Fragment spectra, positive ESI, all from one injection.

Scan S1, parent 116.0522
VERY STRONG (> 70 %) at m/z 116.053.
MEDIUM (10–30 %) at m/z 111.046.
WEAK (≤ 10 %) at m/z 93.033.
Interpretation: The ion is C5H10NS+. This scan alone may not settle the call. tR 2.6 min.

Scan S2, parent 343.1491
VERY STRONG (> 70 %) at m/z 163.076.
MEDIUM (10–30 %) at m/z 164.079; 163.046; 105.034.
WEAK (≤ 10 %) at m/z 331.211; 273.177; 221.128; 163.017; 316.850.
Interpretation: [M+H]+ of C20H22O5; best candidate, uncertain: Di(propylene glycol) dibenzoate, CC(COCC(C)OC(=O)c1ccccc1)OC(=O)c1ccccc1. This scan alone may not settle the call. (p = 0.57). tR 3.7 min.
Assigned peaks: 105.034 C7H5O+ | 163.076 C10H11O2+
Ranked candidates for C20H22O5 [M+H]+: Di(propylene glycol) dibenzoate, CC(COCC(C)OC(=O)c1ccccc1)OC(=O)c1ccccc1 (0.57) | 2-(2-benzoyloxypropoxy)propyl benzoate, CC(COC(=O)c1ccccc1)OCC(C)OC(=O)c1ccccc1 (0.05) | other (0.38)

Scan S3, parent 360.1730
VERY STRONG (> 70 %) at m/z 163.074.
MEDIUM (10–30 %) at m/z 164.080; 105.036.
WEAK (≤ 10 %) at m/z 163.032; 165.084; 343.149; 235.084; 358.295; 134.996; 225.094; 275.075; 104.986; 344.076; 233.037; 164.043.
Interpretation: Candidate ion formulas, none certain: C19H26N3O2S+ 0.77. If right, neutral C19H25N3O2S, [M+H]+. Under C19H26N3O2S+: assigned ions: 343.149 C19H23N2O2S+, 164.080 C8H10N3O+, 163.032 C8H7N2S+, 105.036 C4H9OS+. tR 4.1 min.

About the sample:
Instrument: maXis
Method: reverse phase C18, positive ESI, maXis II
Run type: blank
Study: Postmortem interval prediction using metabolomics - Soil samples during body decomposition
